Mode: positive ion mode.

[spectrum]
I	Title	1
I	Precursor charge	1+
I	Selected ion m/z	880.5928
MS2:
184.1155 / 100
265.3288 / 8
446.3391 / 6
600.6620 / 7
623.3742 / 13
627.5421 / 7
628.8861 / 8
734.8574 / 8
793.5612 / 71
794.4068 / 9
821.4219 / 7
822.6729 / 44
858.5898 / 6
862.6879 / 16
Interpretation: Ion formula probably C45H87NO13P+. A better scan would help confirm this. Some main peaks are unassigned, so the spectrum may be mixed. RT = 17.3 min

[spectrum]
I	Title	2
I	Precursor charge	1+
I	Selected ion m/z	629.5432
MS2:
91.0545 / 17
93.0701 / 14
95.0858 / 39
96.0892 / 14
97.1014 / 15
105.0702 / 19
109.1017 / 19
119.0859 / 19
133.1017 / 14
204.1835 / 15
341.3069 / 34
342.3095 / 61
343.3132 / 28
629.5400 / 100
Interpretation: Ion formula probably C41H71O4+. The selected precursor is its M+2 isotope peak. RT = 17.6 min

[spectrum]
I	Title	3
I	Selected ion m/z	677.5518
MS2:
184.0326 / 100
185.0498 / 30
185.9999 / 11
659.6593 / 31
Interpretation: Likely inorganic or metal-containing ion. A better scan would help confirm this. RT = 16.5 min

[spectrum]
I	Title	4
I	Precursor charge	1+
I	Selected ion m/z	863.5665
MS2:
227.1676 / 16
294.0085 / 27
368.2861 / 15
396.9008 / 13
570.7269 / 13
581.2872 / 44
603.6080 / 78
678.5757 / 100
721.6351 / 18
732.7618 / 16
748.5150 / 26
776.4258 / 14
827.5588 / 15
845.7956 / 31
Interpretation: Ion formula probably C45H84O13P+. Another ion of the same compound would help confirm this. RT = 17.4 min

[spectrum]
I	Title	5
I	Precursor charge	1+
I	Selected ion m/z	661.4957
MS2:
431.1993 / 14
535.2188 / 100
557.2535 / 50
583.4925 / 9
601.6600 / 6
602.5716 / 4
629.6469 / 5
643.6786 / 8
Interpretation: Ion formula probably C42H65N2O4+. Another ion of the same compound would help confirm this. Some main peaks are unassigned, so the spectrum may be mixed. RT = 17.4 min

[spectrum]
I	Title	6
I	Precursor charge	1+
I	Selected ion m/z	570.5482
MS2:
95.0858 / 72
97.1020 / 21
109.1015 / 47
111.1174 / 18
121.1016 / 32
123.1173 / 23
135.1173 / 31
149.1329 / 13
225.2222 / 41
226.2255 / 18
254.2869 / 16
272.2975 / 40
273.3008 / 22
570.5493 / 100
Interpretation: Ion formula probably C35H72NO4+. A better scan would help confirm this. RT = 16.6 min.
Annotated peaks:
  95.0858 = C7H11+
  97.1020 = C7H13+
  109.1015 = C8H13+
  111.1174 = C8H15+
  121.1016 = C9H13+
  123.1173 = C9H15+
  135.1173 = C10H15+
  149.1329 = C11H17+
  225.2222 = C15H29O+
  570.5493 = C35H72NO4+ precursor

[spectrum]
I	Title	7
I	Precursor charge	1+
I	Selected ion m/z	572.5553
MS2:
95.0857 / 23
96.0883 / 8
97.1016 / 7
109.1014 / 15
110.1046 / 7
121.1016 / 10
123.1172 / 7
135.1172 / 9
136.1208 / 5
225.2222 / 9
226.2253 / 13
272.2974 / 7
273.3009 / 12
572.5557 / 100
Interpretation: Fragments with one fitting formula: 135.1172 C10H15+, 123.1172 C9H15+, 121.1016 C9H13+, 109.1014 C8H13+, 97.1016 C7H13+, 95.0857 C7H11+. RT = 16.5 min

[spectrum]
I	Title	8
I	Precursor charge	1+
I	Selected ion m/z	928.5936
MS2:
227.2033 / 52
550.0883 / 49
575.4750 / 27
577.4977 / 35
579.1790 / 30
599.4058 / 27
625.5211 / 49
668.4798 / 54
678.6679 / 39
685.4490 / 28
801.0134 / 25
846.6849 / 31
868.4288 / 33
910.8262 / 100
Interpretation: Ion formula probably C49H87NO13P+. A better scan would help confirm this. RT = 17.3 min

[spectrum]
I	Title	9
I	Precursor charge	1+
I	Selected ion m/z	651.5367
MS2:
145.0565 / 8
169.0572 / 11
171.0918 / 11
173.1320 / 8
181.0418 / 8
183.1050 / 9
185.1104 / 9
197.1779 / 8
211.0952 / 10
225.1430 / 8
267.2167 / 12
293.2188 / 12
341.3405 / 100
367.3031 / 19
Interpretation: The ion is C43H71O4+. A better scan would help confirm this. RT = 17.1 min

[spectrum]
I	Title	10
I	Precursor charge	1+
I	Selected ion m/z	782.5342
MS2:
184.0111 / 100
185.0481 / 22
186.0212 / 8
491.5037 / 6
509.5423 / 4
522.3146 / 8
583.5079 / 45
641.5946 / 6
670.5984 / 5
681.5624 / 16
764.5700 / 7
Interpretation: Ion formula probably C43H77NO9P+. A better scan would help confirm this. Some main peaks are unassigned, so the spectrum may be mixed. RT = 17.2 min

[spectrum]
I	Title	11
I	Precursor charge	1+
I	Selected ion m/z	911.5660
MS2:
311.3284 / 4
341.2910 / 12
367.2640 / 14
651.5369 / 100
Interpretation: C49H84O13P+; most likely C49H83O13P as [M+H]+. No structure assigned. Likely class: Glycerophospholipids. RT = 17.2 min.
Annotated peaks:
  367.2640 = C25H35O2+
  651.5369 = C43H71O4+

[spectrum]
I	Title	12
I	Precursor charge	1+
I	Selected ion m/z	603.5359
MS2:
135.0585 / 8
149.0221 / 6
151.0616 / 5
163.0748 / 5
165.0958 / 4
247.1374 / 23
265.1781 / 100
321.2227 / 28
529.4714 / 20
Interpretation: Ion formula probably C39H71O4+. A better scan would help confirm this. RT = 17.3 min

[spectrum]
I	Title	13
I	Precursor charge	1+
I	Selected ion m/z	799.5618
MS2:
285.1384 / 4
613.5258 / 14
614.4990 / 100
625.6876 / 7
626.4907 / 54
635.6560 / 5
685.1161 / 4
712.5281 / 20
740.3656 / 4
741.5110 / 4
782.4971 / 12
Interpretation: Ion formula probably C43H80N2O9P+. Another ion of the same compound would help confirm this. RT = 17.0 min

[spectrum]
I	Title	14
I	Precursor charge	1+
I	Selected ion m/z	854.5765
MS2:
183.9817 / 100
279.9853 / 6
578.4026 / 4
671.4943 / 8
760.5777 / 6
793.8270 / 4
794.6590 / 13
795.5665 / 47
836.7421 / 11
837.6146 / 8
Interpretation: Ion formula probably C43H85NO13P+. A better scan would help confirm this. Some main peaks are unassigned, so the spectrum may be mixed. RT = 17.2 min

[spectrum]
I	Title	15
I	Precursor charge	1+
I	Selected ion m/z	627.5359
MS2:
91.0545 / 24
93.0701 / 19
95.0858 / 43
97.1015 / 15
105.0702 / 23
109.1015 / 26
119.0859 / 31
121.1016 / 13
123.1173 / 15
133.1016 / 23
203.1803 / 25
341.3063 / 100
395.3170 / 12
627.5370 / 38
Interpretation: Ion formula probably C41H71O4+. RT = 17.6 min.
Annotated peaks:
  91.0545 = C7H7+
  93.0701 = C7H9+
  95.0858 = C7H11+
  97.1015 = C7H13+
  105.0702 = C8H9+
  109.1015 = C8H13+
  119.0859 = C9H11+
  121.1016 = C9H13+
  123.1173 = C9H15+
  133.1016 = C10H13+
  203.1803 = C15H23+
  341.3063 = C21H41O3+
  395.3170 = C24H43O4+
  627.5370 = C41H71O4+ precursor

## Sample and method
Sample origin: Homo sapiens
MS platform: LTQ Orbitrap Velos
Treatment: SARS-CoV-2 infection (USA-WA1/2020)
Material: cells
Strain: HEK293T-ACE2
Study: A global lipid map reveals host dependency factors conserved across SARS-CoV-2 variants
